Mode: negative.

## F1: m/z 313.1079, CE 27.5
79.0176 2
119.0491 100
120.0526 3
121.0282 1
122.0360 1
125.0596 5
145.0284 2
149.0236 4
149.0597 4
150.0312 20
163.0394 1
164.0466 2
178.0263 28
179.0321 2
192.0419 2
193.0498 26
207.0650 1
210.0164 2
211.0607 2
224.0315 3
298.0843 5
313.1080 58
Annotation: Composition C18H17O5-; not identified further.

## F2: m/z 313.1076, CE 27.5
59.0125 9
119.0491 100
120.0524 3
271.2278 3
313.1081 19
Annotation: C18H17O5-; most likely C18H18O5 as [M-H]-. No structure assigned.

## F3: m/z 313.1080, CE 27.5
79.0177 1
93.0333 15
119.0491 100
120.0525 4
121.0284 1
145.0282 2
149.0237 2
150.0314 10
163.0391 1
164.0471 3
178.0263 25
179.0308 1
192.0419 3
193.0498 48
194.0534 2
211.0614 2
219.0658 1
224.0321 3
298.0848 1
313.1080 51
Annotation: Composition C18H17O5-; not identified further.

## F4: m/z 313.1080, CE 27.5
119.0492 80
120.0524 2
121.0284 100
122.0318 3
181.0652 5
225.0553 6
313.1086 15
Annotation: C18H17O5-; most likely C18H18O5 as [M-H]-. No structure assigned.

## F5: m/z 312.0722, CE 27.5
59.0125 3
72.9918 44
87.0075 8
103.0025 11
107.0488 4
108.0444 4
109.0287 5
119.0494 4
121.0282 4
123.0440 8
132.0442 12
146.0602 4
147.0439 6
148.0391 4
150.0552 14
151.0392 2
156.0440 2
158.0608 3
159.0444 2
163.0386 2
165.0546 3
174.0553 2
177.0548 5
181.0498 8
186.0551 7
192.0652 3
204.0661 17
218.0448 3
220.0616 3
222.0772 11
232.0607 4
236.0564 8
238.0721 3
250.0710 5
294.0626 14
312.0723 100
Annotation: C13H14NO8-; most likely C13H15NO8 as [M-H]-. No structure assigned.

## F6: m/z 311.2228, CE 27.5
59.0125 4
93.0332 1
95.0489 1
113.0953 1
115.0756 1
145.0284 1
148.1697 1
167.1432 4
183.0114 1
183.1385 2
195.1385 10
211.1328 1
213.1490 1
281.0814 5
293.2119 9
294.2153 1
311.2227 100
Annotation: Probably FA 18:2;O2, C18H32O4, as [M-H]-. Confidence 0.88.
Peaks:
115.0756 C6H11O2- (loss of C12H20O2)
167.1432 C11H19O- (loss of C7H12O3)
183.1385 C11H19O2- (loss of C7H12O2)
195.1385 C12H19O2- (loss of C6H12O2)
213.1490 C12H21O3- (loss of C6H10O)
293.2119 C18H29O3- (loss of H2O)
311.2227 precursor

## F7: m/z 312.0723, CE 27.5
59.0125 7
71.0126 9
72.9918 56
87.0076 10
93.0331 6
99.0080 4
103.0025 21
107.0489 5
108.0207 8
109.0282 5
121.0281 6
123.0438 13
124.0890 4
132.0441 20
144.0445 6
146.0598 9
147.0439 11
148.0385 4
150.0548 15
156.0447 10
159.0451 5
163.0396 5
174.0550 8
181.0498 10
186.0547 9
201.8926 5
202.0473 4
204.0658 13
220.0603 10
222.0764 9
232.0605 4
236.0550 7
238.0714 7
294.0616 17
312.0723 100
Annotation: C13H14NO8-; most likely C13H15NO8 as [M-H]-. No structure assigned.

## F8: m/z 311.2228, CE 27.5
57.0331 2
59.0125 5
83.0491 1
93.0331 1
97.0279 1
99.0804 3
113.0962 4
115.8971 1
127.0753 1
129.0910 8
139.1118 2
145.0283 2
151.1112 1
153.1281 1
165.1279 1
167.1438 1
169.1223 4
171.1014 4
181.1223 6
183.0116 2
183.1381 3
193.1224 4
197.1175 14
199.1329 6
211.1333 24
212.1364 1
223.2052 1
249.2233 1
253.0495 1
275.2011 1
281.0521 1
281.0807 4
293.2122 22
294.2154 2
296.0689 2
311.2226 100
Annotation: Tentative composition C18H31O4-. The call may need more than this one scan. Confidence 0.59.
Peaks:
153.1281 C10H17O- (loss of C8H14O3)
165.1279 C11H17O- (loss of C7H14O3)
167.1438 C11H19O- (loss of C7H12O3)
183.1381 C11H19O2- (loss of C7H12O2)
193.1224 C12H17O2- (loss of C6H14O2)
197.1175 C11H17O3- (loss of C7H14O)
211.1333 C12H19O3- (loss of C6H12O)
249.2233 C17H29O- (loss of CH2O3)
275.2011 C18H27O2- (loss of 2 H2O)
293.2122 C18H29O3- (loss of H2O)
311.2226 precursor

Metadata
Species named by the depositors: Cheniella glauca
Mass spectrometer: Q Exactive
Study: Reference metabolome of Cheniella glauca, several tissues, redundant spectra removed
